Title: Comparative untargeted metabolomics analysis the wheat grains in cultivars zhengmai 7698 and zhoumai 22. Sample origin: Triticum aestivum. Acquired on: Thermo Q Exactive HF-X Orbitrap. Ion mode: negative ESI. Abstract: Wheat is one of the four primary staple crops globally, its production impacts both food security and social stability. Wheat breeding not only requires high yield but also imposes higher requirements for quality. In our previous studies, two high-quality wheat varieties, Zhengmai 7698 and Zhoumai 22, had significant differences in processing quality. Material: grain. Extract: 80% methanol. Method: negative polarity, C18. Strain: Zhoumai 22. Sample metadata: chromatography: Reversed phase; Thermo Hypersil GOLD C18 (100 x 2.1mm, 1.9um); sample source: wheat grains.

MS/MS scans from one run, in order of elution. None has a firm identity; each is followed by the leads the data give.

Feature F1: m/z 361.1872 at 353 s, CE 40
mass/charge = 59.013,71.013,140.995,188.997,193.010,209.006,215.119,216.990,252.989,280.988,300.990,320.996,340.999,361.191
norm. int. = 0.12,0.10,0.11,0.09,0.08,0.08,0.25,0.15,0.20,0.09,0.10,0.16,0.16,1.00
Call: No confident formula. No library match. The spectrum may be mixed.

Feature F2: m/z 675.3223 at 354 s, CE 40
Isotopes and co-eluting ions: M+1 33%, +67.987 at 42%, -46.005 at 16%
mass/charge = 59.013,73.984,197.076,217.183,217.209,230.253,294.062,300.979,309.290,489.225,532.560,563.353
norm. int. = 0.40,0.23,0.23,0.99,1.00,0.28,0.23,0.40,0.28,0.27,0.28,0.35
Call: The ion is C30H50F3O13-. Another ion of the same compound would help confirm this. Some main peaks are unassigned, so the spectrum may be mixed.

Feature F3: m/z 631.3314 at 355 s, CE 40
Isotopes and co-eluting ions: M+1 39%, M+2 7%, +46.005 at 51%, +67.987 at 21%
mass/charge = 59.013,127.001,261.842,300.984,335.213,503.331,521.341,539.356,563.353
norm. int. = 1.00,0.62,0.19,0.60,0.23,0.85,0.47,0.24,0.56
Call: Ion formula probably C29H52NaO13-. Another ion of the same compound would help confirm this. Confidence 0.69.
Peak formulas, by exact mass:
- 59.013 = C2H3O2-
- 127.001 = C3H4NaO4-

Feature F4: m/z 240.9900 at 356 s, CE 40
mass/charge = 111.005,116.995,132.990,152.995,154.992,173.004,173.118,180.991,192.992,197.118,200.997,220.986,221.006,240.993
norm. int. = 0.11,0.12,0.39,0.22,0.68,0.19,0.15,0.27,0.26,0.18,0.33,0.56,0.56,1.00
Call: No confident formula. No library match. The spectrum may be mixed.

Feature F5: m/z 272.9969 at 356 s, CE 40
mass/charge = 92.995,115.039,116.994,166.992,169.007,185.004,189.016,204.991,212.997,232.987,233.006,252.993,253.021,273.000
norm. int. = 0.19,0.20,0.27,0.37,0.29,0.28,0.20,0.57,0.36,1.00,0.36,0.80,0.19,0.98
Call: No confident formula. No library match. The spectrum may be mixed.

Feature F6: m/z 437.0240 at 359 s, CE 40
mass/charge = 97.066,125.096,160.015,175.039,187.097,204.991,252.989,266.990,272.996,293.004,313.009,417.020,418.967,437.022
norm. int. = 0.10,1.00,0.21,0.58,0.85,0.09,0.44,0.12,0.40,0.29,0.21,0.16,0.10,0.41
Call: No confident formula. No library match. The spectrum may be mixed.

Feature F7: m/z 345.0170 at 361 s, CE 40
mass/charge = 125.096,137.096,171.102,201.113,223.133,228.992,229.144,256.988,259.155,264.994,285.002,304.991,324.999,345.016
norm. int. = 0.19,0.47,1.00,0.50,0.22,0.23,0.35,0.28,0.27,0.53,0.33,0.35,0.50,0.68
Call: Likely metal adduct ion. Confidence 0.50. The spectrum may be mixed.

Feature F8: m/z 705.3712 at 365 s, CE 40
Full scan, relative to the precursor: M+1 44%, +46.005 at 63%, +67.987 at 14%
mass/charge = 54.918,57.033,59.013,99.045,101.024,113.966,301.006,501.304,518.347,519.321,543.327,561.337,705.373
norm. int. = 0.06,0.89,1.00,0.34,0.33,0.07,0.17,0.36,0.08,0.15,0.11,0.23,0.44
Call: Tentative formulas, best first: C35H53N4O11- 0.12. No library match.

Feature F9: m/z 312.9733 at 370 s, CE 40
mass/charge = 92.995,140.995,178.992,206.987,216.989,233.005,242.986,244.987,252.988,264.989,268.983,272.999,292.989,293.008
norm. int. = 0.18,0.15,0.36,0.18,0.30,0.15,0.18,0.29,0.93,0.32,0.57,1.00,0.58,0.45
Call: Precursor loses CO2 to 268.983. No confident formula. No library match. The spectrum may be mixed.

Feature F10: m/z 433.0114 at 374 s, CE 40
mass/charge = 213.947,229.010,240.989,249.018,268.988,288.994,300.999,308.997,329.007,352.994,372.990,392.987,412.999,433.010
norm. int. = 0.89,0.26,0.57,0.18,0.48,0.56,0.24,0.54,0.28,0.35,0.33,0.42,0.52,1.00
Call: Likely metal adduct ion. Confidence 0.56. The spectrum may be mixed.

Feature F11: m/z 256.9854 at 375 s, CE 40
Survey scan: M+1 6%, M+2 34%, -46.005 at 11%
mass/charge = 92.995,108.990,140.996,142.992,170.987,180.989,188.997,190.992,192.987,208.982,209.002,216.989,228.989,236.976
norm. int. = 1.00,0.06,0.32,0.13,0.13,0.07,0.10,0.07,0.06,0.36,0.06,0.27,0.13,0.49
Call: Precursor loses CO to 228.989, CH4S to 208.982. No confident formula. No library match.

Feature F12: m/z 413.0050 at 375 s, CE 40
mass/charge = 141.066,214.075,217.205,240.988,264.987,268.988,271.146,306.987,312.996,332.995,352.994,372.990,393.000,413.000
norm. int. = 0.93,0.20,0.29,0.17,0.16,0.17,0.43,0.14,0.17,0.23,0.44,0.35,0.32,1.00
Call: No confident formula. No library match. The spectrum may be mixed.

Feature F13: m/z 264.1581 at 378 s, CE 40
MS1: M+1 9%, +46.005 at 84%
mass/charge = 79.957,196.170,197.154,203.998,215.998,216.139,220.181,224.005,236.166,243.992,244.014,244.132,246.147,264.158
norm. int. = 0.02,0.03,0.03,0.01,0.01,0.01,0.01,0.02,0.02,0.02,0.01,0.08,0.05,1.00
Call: The ion is C13H23NNaO3-. Another ion of the same compound would help confirm this.

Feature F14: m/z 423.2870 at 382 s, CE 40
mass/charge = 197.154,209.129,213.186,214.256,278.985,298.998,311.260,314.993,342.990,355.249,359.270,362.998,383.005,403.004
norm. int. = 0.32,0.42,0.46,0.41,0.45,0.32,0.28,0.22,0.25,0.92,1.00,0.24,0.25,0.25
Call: No confident formula. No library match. The spectrum may be mixed.

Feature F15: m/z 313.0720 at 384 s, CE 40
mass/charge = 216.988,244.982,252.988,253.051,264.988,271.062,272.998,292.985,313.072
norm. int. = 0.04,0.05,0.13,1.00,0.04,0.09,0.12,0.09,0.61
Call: The ion is C17H13O6-. The spectrum may be mixed.

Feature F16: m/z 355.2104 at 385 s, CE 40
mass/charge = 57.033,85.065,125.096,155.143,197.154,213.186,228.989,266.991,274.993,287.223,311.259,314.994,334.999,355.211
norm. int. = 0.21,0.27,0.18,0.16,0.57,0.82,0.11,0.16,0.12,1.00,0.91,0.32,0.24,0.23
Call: Ion formula probably C17H32NaO6-. Another ion of the same compound would help confirm this. The spectrum may be mixed.

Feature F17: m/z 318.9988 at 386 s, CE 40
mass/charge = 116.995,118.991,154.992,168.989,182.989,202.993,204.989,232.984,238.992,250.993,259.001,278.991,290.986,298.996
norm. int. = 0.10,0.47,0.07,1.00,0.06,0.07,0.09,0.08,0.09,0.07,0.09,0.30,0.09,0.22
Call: Tentative formulas, best first: C8H7N4O8S- 0.32. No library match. The spectrum may be mixed.

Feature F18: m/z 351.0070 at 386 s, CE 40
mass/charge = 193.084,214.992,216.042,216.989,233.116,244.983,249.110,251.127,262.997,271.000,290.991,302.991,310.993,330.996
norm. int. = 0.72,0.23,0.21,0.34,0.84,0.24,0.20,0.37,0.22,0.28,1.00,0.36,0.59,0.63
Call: No confident formula. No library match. The spectrum may be mixed.

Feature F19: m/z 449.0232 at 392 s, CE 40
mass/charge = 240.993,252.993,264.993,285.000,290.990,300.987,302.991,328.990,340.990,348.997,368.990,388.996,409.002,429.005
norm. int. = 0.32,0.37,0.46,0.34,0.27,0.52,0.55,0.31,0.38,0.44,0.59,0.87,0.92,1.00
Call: No confident formula. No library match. The spectrum may be mixed.

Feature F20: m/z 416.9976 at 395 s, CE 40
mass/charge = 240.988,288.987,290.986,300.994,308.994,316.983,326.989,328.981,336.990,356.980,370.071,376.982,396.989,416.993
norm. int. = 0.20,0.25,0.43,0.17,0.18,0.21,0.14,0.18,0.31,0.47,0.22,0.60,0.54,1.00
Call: Ion formula probably C14H8F7N2OS2-. Another ion of the same compound would help confirm this. The spectrum may be mixed.

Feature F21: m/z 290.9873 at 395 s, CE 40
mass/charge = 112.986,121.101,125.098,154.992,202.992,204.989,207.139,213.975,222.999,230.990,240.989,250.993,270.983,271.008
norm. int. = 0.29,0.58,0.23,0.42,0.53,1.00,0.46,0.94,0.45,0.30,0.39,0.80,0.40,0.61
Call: No confident formula. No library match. The spectrum may be mixed.

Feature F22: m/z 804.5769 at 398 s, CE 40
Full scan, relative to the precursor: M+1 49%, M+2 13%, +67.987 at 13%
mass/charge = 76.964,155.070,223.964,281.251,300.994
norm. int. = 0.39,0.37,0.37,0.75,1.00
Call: Ion formula probably C43H83NO10P-.

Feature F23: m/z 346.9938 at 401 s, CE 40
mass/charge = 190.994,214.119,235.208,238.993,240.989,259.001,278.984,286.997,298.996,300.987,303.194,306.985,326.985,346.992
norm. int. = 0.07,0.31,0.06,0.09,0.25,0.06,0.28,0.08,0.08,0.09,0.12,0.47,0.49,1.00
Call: Precursor loses HF to 326.985. No confident formula. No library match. The spectrum may be mixed.

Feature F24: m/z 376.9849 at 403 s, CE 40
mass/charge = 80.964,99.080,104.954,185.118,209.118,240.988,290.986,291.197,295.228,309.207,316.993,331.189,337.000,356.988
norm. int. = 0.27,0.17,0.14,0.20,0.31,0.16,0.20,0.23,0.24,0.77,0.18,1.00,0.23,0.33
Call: No confident formula. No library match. The spectrum may be mixed.

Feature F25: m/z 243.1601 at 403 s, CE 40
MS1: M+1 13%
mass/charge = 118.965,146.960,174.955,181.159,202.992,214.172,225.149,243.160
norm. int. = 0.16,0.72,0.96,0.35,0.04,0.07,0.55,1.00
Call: Likely Brassylic acid, O=C(O)CCCCCCCCCCCC(=O)O or a close isomer (C13H24O4, [M-H]-).

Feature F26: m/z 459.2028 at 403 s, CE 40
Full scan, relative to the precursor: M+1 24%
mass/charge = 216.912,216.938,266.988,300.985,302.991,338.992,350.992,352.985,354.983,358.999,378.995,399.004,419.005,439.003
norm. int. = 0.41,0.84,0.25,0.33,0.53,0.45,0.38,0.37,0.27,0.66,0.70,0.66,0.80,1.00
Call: Ion formula probably C25H31O8-. Some main peaks are unassigned, so the spectrum may be mixed.

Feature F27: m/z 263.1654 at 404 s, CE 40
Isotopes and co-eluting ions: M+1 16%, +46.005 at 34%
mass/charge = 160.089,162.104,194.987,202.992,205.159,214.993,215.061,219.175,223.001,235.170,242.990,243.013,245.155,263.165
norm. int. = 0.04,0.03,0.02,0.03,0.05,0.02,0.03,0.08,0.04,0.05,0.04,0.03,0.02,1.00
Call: Precursor loses CO to 235.170, CO2 to 219.175. No confident formula. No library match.

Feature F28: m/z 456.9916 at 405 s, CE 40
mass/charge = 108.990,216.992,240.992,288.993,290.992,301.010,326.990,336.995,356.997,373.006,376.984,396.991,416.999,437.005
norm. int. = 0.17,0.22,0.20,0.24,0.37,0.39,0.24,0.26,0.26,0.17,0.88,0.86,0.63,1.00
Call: Ion formula probably C14H9F7N2NaO2S2-. Another ion of the same compound would help confirm this. Confidence 0.62. The spectrum may be mixed.
Peak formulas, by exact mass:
- 288.993 = C12H5F4O2S-
- 301.010 = C11H7F6OS-
- 336.995 = C11H8F7S2-
- 356.997 = C14H7F5NaO2S-

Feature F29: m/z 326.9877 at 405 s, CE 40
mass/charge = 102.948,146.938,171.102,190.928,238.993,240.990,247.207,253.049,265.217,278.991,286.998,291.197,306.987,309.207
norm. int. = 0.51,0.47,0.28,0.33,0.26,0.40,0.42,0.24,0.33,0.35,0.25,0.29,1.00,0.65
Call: No confident formula. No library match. The spectrum may be mixed.
